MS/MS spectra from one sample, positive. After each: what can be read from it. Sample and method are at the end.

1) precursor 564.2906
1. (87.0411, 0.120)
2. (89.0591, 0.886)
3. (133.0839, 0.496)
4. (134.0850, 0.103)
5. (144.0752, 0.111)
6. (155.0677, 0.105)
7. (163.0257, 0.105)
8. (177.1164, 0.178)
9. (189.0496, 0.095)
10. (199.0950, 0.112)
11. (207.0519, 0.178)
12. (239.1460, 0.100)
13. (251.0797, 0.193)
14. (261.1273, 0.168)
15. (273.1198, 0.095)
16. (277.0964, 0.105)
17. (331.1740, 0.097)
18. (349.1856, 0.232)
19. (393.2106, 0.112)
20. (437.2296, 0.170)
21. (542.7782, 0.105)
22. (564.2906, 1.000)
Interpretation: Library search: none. No confident formula. By mass alone: 89.0591 C4H9O2+. Often a marker: 89.0591 (polyethylene glycol unit); isomers are possible. RT 2.7 min.

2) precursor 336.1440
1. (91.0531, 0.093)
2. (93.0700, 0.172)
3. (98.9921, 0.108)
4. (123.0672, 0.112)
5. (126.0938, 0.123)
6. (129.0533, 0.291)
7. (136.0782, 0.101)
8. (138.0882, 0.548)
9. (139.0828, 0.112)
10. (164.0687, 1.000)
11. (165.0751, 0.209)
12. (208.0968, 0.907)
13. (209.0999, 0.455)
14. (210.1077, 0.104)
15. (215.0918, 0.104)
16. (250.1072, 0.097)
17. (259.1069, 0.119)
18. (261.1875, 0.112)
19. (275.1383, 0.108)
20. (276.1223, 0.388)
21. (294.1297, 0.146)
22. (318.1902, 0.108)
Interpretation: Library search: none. No confident formula. Precursor loses C2H4O2 to 276.1223. By mass alone: 93.0700 C7H9+. RT 3.0 min.

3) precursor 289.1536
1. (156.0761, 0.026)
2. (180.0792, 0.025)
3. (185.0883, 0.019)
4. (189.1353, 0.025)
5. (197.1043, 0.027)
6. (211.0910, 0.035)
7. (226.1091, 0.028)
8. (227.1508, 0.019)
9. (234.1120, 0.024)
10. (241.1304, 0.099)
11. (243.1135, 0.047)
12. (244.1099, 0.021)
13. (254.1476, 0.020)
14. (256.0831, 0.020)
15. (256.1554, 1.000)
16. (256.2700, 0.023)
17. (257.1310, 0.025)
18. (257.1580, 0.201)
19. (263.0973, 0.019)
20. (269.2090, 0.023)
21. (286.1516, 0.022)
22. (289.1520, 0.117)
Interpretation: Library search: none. Ranked ion formulas (unconfirmed): C16H21N2O3+ 0.34. RT 3.4 min.

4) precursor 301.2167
1. (79.0527, 0.075)
2. (95.0826, 0.068)
3. (97.0980, 0.084)
4. (121.0987, 0.198)
5. (163.0648, 0.054)
6. (177.0927, 0.076)
7. (189.0932, 0.088)
8. (202.0968, 0.112)
9. (203.1078, 0.083)
10. (205.1216, 1.000) (C13H17O2+)
11. (216.1120, 0.096)
12. (219.1370, 0.422) (C14H19O2+)
13. (220.1439, 0.112) (C14H20O2+•)
14. (231.1385, 0.125) (C15H19O2+)
15. (232.1449, 0.110) (C15H20O2+•)
16. (237.1886, 0.055)
17. (239.2303, 0.071)
18. (273.1590, 0.058)
19. (283.2557, 0.073)
20. (285.2402, 0.107)
21. (287.0292, 0.054)
22. (301.2156, 0.624) (C20H29O2+ precursor)
Interpretation: Ion formula probably C20H29O2+. RT 5.3 min.
Structure candidates for C20H28O2 [M+H]+, most likely first: CC(C)C1=C(O)C(=O)C=C2C1=CCC1C(C)(C)CCCC21C: 0.04 | C=C(C)C1CCC2CC1c1c(O)cc(CCCCC)cc1O2: 0.04 | CC(C)C1=C2CCC3C(C)(C)CCCC3(C)C2=CC(=O)C1=O: 0.03 | other: 0.89

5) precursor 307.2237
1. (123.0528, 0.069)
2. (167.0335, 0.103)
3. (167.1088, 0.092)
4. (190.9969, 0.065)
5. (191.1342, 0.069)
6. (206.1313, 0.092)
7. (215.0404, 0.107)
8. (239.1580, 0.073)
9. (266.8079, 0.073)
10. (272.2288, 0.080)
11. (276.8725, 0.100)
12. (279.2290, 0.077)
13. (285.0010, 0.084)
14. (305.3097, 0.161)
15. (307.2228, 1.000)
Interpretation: Ion formula probably C17H32NaO3+. Another ion of the same compound would help confirm this. RT 5.3 min.

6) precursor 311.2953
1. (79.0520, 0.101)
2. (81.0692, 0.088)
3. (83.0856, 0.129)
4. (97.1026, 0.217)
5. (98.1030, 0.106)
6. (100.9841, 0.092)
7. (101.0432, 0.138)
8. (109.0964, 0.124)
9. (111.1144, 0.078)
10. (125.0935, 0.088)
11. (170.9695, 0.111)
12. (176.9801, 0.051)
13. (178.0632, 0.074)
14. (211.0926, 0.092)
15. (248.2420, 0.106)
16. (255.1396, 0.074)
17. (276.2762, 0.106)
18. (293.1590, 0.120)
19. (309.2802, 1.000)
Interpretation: Likely formula C20H38O2 ([M+H]+, ion C20H39O2+). RT 6.2 min.

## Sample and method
Source: Homo sapiens
MS platform: maXis
Study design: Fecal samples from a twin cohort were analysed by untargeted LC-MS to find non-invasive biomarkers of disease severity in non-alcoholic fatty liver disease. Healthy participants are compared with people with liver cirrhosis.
Run details: extract: methanol-water (1:1); clinical group: healthy; material: feces; method: reverse phase C18, ESI positive, maXis II
Title: twin study
